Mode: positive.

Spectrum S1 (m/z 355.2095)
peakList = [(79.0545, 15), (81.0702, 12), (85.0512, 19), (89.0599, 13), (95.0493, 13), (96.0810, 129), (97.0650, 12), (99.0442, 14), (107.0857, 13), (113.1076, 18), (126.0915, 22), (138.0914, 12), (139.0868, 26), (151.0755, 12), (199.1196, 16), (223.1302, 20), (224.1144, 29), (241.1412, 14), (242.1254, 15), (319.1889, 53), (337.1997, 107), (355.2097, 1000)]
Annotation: Neutral losses: H2O to 337.1997, 2 H2O to 319.1889. Small ions: 151.0755 C9H11O2+, 139.0868 C7H11N2O+, 138.0914 C8H12NO+, 126.0915 C7H12NO+, 113.1076 C6H13N2+, 107.0857 C8H11+, 99.0442 C5H7O2+, 97.0650 C6H9O+, 96.0810 C6H10N+, 95.0493 C6H7O+, 89.0599 C4H9O2+, 81.0702 C6H9+, 79.0545 C6H7+. Eluted at 4.9 min.

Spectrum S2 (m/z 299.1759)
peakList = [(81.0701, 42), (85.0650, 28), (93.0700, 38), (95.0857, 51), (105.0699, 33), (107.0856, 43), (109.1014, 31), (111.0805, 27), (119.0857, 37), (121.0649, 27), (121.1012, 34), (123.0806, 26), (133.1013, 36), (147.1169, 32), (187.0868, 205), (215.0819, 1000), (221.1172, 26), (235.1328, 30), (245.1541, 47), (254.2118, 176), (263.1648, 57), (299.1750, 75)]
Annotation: Small ions: 95.0857 C7H11+. Formula candidates: C18H23N2O2+ 0.48. Eluted at 6.1 min.

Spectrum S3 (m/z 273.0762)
peakList = [(81.0702, 72), (93.0701, 52, "C7H9+"), (95.0857, 84), (107.0857, 53), (109.1014, 52), (119.0494, 48, "C8H7O+"), (119.0858, 38), (121.1014, 41), (135.1170, 46), (147.0443, 453, "C9H7O2+"), (149.1328, 61), (153.0185, 745, "C7H5O4+"), (159.1172, 53), (171.0291, 55, "C7H7O5+"), (173.1327, 38), (195.1384, 69), (219.1384, 51), (227.1444, 37), (237.1480, 39), (255.1022, 51), (255.1407, 211), (273.0765, 1000, "precursor")]
Annotation: C15H13O5+; most likely C15H12O5 as [M+H]+. No structure assigned. Estimated probability 0.75. Eluted at 7.2 min.
Structure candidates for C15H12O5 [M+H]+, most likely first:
  Naringenin chalcone, O=C(C=Cc1ccc(O)cc1)c1c(O)cc(O)cc1O: 10%
  naringenin, O=C1CC(c2ccc(O)cc2)Oc2cc(O)cc(O)c21: 5%
  not listed: 85%

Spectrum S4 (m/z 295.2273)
peakList = [(79.0545, 305, "C6H7+"), (81.0701, 611, "C6H9+"), (83.0857, 297, "C6H11+"), (91.0543, 255, "C7H7+"), (93.0700, 536, "C7H9+"), (95.0856, 582, "C7H11+"), (97.1013, 410, "C7H13+"), (99.0806, 424, "C6H11O+"), (105.0700, 317, "C8H9+"), (107.0856, 522, "C8H11+"), (109.1013, 434, "C8H13+"), (111.0806, 270, "C7H11O+"), (119.0857, 339, "C9H11+"), (121.1013, 428, "C9H13+"), (125.0962, 456, "C8H13O+"), (133.1013, 381), (135.1169, 352, "C10H15+"), (147.1170, 351, "C11H15+"), (151.1119, 425, "C10H15O+"), (161.1327, 296, "C12H17+"), (277.2176, 1000), (295.2286, 319, "precursor")]
Annotation: Ion formula C18H31O3+; adduct and structure open. Estimated probability 1.00. Eluted at 7.5 min.

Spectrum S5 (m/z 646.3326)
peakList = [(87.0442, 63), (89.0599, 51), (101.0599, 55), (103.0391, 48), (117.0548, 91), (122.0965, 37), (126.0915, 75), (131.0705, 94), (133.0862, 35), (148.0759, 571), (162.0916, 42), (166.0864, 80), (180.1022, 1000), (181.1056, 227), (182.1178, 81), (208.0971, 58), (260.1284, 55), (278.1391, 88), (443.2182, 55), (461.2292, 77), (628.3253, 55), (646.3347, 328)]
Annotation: Small ions: 166.0864 C9H12NO2+, 131.0705 C6H11O3+, 126.0915 C7H12NO+, 117.0548 C5H9O3+, 101.0599 C5H9O2+, 89.0599 C4H9O2+, 87.0442 C4H7O2+. Eluted at 7.9 min.

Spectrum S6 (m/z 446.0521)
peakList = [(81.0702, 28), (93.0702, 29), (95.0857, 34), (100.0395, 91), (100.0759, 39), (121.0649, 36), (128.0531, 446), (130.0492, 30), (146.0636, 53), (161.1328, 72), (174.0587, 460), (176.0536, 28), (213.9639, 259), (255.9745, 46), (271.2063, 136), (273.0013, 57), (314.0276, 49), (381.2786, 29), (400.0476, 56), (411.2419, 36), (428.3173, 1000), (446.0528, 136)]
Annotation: Best ion formula, uncertain: C18H20Cl2N3O4S+. What was isolated is the M+2 isotope of that ion. Estimated probability 0.80. Eluted at 7.3 min.

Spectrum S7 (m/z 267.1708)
peakList = [(87.0442, 21), (89.0598, 17), (89.1075, 24), (91.0543, 28), (98.9844, 21), (103.0392, 51, "C4H7O3+"), (103.0757, 18), (114.0916, 26), (117.0548, 31), (120.0810, 28), (137.0600, 503, "C8H9O2+"), (151.0390, 20), (161.0962, 18), (166.0865, 46, "C9H12NO2+"), (167.0816, 24), (175.0750, 19), (179.0706, 207, "C10H11O3+"), (203.0345, 26), (221.1351, 20), (249.1265, 36), (250.1442, 1000, "C14H20NO3+"), (267.1711, 832, "precursor")]
Annotation: [M+H]+ of C14H22N2O3; best candidate, uncertain: COc1cc(CCC(=O)NCCCCN)ccc1O. Estimated probability 0.70. Eluted at 2.7 min.
Structure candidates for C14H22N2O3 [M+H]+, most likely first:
  COc1cc(CCC(=O)NCCCCN)ccc1O: 70%
  not listed: 30%

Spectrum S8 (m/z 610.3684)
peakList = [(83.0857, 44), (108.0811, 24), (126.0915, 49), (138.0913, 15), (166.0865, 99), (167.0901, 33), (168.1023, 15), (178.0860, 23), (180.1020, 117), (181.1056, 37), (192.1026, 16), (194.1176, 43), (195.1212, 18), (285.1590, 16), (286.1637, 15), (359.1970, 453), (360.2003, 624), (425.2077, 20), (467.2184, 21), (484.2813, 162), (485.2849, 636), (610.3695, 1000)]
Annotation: Best ion formula, uncertain: C34H49N4O6+. What was isolated is the M+1 isotope of that ion. Estimated probability 0.71. Eluted at 7.8 min.

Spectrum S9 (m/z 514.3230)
peakList = [(81.0702, 33), (87.0442, 33), (89.0599, 209, "C4H9O2+"), (93.0701, 36), (97.0650, 59, "C6H9O+"), (101.0600, 33), (103.0755, 175, "C5H11O2+"), (107.0858, 38), (113.0599, 40, "C6H9O2+"), (115.0756, 180, "C6H11O2+"), (117.0549, 81, "C5H9O3+"), (117.0911, 122, "C6H13O2+"), (131.0705, 1000, "C6H11O3+"), (133.0861, 123), (135.1170, 125, "C10H15+"), (153.1277, 115, "C10H17O+"), (175.1333, 37), (189.1124, 240, "C9H17O4+"), (197.1539, 440, "C12H21O2+"), (215.1647, 67, "C12H23O3+"), (259.1911, 46, "C14H27O4+"), (479.3224, 61)]
Annotation: Best ion formula, uncertain: C23H48NO11+. Estimated probability 0.65. Eluted at 7.6 min.

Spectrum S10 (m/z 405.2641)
peakList = [(95.0857, 95, "C7H11+"), (97.0650, 430, "C6H9O+"), (119.0857, 112, "C9H11+"), (121.0649, 91, "C8H9O+"), (145.1013, 106, "C11H13+"), (157.1015, 84, "C12H13+"), (171.1171, 86, "C13H15+"), (183.1170, 105, "C14H15+"), (185.1326, 85, "C14H17+"), (199.1485, 89, "C15H19+"), (209.1328, 498, "C16H17+"), (227.1435, 203, "C16H19O+"), (241.1590, 178, "C17H21O+"), (268.1826, 237, "C19H24O+•"), (293.1905, 104, "C21H25O+"), (311.2011, 139, "C21H27O2+"), (315.2113, 88, "C24H27+"), (333.2218, 311, "C24H29O+"), (351.2326, 460, "C24H31O2+"), (369.2432, 1000, "C24H33O3+"), (387.2542, 119, "C24H35O4+"), (405.2648, 665, "precursor")]
Annotation: [M+H]+ of C24H36O5; a weak lead is 7alpha,12alpha-dihydroxy-3-oxochol-4-en-24-oate, CC(CCC(=O)O)C1CCC2C3C(O)CC4=CC(=O)CCC4(C)C3CC(O)C12C or something close to it. Class: Steroids and steroid derivatives. Estimated probability 0.51. Eluted at 7.7 min.
Structure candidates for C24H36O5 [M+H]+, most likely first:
  7alpha,12alpha-dihydroxy-3-oxochol-4-en-24-oate, CC(CCC(=O)O)C1CCC2C3C(O)CC4=CC(=O)CCC4(C)C3CC(O)C12C: 36%
  3alpha,12alpha-Dihydroxy-6-oxo-5beta-chol-7-en-24-oic Acid, CC(CCC(=O)O)C1CCC2C3=CC(=O)C4CC(O)CCC4(C)C3CC(O)C21C: 12%
  not listed: 52%

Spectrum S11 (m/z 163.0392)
peakList = [(77.0385, 5), (79.0544, 38, "C6H7+"), (89.0598, 66), (91.0542, 6), (93.0700, 6), (95.0492, 22), (107.0492, 49, "C7H7O+"), (107.0855, 9), (117.0699, 19), (117.0910, 117), (131.1068, 8), (135.0441, 227, "C8H7O2+"), (135.0800, 8), (145.0648, 43), (145.1015, 5), (163.0390, 1000, "precursor")]
Annotation: C9H7O3+; most likely C9H6O3 as [M+H]+. No structure assigned. Estimated probability 0.74. Eluted at 4.5 min.

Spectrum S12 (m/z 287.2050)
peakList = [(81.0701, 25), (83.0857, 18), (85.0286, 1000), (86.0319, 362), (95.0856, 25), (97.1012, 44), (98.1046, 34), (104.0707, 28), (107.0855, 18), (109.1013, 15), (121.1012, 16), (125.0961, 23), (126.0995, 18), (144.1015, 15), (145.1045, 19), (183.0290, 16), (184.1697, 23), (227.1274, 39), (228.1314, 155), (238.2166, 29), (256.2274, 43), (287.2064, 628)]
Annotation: Ion formula C15H28NO4+; adduct and structure open. Class: Fatty Acyls. What was isolated is the M+1 isotope of that ion. Estimated probability 0.98. Eluted at 5.9 min.

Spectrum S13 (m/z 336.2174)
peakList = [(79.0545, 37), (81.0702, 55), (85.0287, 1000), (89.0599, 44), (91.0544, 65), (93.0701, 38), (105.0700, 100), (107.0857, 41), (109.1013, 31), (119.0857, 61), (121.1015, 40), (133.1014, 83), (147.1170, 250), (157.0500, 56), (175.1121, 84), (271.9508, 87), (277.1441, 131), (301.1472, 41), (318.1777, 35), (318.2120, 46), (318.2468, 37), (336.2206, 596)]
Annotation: Neutral losses: C3H9N to 277.1441. Formula candidates: C19H30NO4+ 0.77. If C19H30NO4+: fragment formulas: 277.1441 C16H21O4+, 175.1121 C12H15O+, 157.0500 C7H9O4+, 147.1170 C11H15+, 119.0857 C9H11+, 107.0857 C8H11+, 105.0700 C8H9+, 91.0544 C7H7+, 85.0287 C4H5O2+, 81.0702 C6H9+. Eluted at 7.6 min.

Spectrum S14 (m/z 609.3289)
peakList = [(83.0858, 54, "C6H11+"), (108.0809, 56, "C7H10N+"), (126.0915, 73, "C7H12NO+"), (138.0914, 26), (148.0758, 98, "C9H10NO+"), (150.0915, 71, "C9H12NO+"), (166.0865, 412, "C9H12NO2+"), (168.1022, 200, "C9H14NO2+"), (178.0865, 29), (180.1021, 159, "C10H14NO2+"), (192.1020, 26), (194.1178, 63, "C11H16NO2+"), (273.1600, 32), (275.1758, 38), (285.1602, 28), (291.1707, 91, "C16H23N2O3+"), (293.1863, 107, "C16H25N2O3+"), (299.1755, 24), (303.1707, 23), (358.1888, 34), (359.1971, 1000, "C20H27N2O4+"), (484.2814, 748, "C27H38N3O5+")]
Annotation: C33H45N4O7+; most likely C33H44N4O7 as [M+H]+. No structure assigned. This scan alone may not settle the call. Estimated probability 0.83. Eluted at 7.7 min.

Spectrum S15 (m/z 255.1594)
peakList = [(81.0702, 606, "C6H9+"), (93.0701, 500, "C7H9+"), (95.0857, 623, "C7H11+"), (107.0857, 555, "C8H11+"), (109.1014, 451, "C8H13+"), (111.0442, 753, "C6H7O2+"), (119.0857, 501, "C9H11+"), (121.1014, 820, "C9H13+"), (131.0856, 302, "C10H11+"), (133.1013, 337), (135.0806, 315, "C9H11O+"), (135.1169, 306, "C10H15+"), (149.1328, 320, "C11H17+"), (159.1171, 686, "C12H15+"), (167.1433, 317, "C11H19O+"), (173.1328, 453, "C13H17+"), (177.1277, 361, "C12H17O+"), (191.1433, 574, "C13H19O+"), (201.1277, 395, "C14H17O+"), (209.1537, 465, "C13H21O2+"), (219.1384, 1000, "C14H19O2+"), (237.1487, 753, "C14H21O3+")]
Annotation: Ion formula C14H23O4+; adduct and structure open. This scan alone may not settle the call. Estimated probability 0.98. Eluted at 7.0 min.

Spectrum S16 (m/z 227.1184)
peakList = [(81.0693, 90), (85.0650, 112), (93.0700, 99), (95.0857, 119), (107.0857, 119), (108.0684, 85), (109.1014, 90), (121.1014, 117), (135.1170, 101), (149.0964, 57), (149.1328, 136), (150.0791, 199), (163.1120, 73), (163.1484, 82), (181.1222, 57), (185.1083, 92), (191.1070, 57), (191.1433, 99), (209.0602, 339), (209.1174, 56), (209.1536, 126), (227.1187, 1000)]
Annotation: Neutral losses: C2H2O to 185.1083. Small ions: 163.1484 C12H19+, 163.1120 C11H15O+, 149.1328 C11H17+, 149.0964 C10H13O+, 135.1170 C10H15+, 121.1014 C9H13+, 109.1014 C8H13+, 107.0857 C8H11+, 95.0857 C7H11+, 93.0700 C7H9+, 85.0650 C5H9O+. Eluted at 7.5 min.

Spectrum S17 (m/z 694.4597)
peakList = [(85.0650, 14), (87.0443, 219, "C4H7O2+"), (89.0599, 1000, "C4H9O2+"), (101.0600, 24), (103.0754, 25), (107.0705, 27), (117.0911, 65, "C6H13O2+"), (129.0912, 20), (130.0863, 12), (131.0705, 62, "C6H11O3+"), (133.0862, 617), (147.1019, 25), (175.0970, 33), (177.1125, 164, "C8H17O4+"), (191.1281, 12), (219.1225, 13), (221.1388, 14), (283.1763, 14), (327.2026, 12), (503.3062, 24)]
Annotation: C31H68NO15+; most likely C31H64O15 as [M+NH4]+. No structure assigned. Estimated probability 0.85. Eluted at 5.8 min.

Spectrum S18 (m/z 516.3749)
peakList = [(81.0703, 31), (87.0443, 60, "C4H7O2+"), (87.0807, 39), (89.0600, 124, "C4H9O2+"), (95.0858, 34), (97.0650, 210, "C6H9O+"), (101.0599, 29), (103.0756, 1000, "C5H11O2+"), (107.0856, 44, "C8H11+"), (115.0756, 723, "C6H11O2+"), (117.0548, 63, "C5H9O3+"), (117.0912, 81, "C6H13O2+"), (121.1014, 32), (131.1070, 38), (133.0861, 81), (143.1070, 58, "C8H15O2+"), (147.1019, 225, "C7H15O3+"), (156.1748, 44, "C10H22N+"), (161.1177, 86, "C8H17O3+"), (173.1181, 50, "C9H17O3+"), (175.1333, 29), (231.1598, 32)]
Annotation: C24H54NO10+; most likely C24H50O10 as [M+NH4]+. No structure assigned. Class: Organooxygen compounds. This scan alone may not settle the call. Estimated probability 0.90. Eluted at 7.0 min.

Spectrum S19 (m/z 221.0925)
peakList = [(87.0442, 18), (94.0653, 19), (105.0702, 21), (119.0856, 26), (130.0654, 192, "C9H8N+"), (132.0447, 87, "C8H6NO+"), (133.1014, 18), (135.0921, 15), (147.1173, 17), (157.0764, 98, "C10H9N2+"), (158.0604, 351, "C10H8NO+"), (161.0599, 15), (161.0964, 36), (161.1325, 19), (175.0870, 1000, "C10H11N2O+"), (175.1120, 28), (176.0710, 19), (179.1064, 16), (203.0816, 34), (203.1058, 26), (204.0659, 43, "C11H10NO3+"), (221.0926, 351, "precursor")]
Annotation: [M+H]+ of C11H12N2O3; best candidate, uncertain: Oxindolylalanine, NC(CC1C(=O)Nc2ccccc21)C(=O)O. Estimated probability 0.63. Eluted at 1.5 min.
Structure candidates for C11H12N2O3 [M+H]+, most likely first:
  Oxindolylalanine, NC(CC1C(=O)Nc2ccccc21)C(=O)O: 63%
  O=C(O)C1CC2c3ccccc3NOC2N1: 4%
  2-(3-amino-2-oxo-3,4-dihydro-1H-quinolin-4-yl)acetic acid, NC1C(=O)Nc2ccccc2C1CC(=O)O: 4%
  O=C(O)C1CC2(O)c3ccccc3NC2N1: 3%
  not listed: 26%

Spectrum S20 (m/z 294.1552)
peakList = [(87.0806, 34), (105.0184, 41, "C3H5O4+"), (115.0757, 13), (120.0810, 15), (129.0184, 58, "C5H5O4+"), (133.0497, 89, "C5H9O4+"), (139.0028, 18), (141.0701, 42, "C11H9+"), (145.1225, 14), (157.0154, 18), (157.0499, 1000, "C7H9O4+"), (165.1641, 20), (185.0448, 14), (203.0916, 175, "C9H15O5+"), (222.0843, 14), (222.1857, 55), (231.1414, 26), (250.1807, 42), (276.1309, 23), (276.1630, 19), (276.1991, 19), (277.1490, 48)]
Annotation: [M+NH4]+ of C12H20O7, probably Triethyl citrate, CCOC(=O)CC(O)(CC(=O)OCC)C(=O)OCC. Estimated probability 0.86. Eluted at 6.8 min.
Structure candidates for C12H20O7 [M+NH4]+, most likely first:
  Triethyl citrate, CCOC(=O)CC(O)(CC(=O)OCC)C(=O)OCC: 86%
  not listed: 14%

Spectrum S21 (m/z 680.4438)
peakList = [(85.0651, 11), (87.0443, 226, "C4H7O2+"), (89.0599, 1000, "C4H9O2+"), (101.0599, 25), (103.0756, 29), (107.0706, 26), (113.0598, 14), (117.0549, 183, "C5H9O3+"), (117.0911, 22), (129.0914, 19), (130.0863, 12), (131.0706, 56, "C6H11O3+"), (133.0862, 612), (147.1020, 24), (161.0816, 15), (164.0711, 17), (175.0971, 34), (177.1125, 174, "C8H17O4+"), (182.0817, 25), (191.1279, 14), (221.1393, 22), (283.1761, 11)]
Annotation: C30H66NO15+; most likely C30H62O15 as [M+NH4]+. No structure assigned. Estimated probability 0.86. Eluted at 5.4 min.
Structure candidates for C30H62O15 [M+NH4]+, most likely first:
  CCOCCOCCOCCOCCOCCOCCOCCOCCOCCOCCOCCOCCOCCOCCO: 43%
  OCCOCCOCCOCCOCCOCCOCCCCOCCOCCOCCOCCOCCOCCOCCO: 17%
  not listed: 40%

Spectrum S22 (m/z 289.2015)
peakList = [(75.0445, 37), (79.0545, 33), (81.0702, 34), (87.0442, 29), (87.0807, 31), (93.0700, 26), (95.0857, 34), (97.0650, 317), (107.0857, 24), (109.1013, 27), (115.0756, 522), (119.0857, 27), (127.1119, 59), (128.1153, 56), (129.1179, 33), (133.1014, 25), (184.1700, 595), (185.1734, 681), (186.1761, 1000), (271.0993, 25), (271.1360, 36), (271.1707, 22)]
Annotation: Ion formula C15H29O5+; adduct and structure open. This scan alone may not settle the call. Some main peaks are unassigned, so the spectrum may be mixed. Eluted at 5.5 min.

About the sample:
Source given for the study: environmental samples
MS platform: Q Exactive
Preparation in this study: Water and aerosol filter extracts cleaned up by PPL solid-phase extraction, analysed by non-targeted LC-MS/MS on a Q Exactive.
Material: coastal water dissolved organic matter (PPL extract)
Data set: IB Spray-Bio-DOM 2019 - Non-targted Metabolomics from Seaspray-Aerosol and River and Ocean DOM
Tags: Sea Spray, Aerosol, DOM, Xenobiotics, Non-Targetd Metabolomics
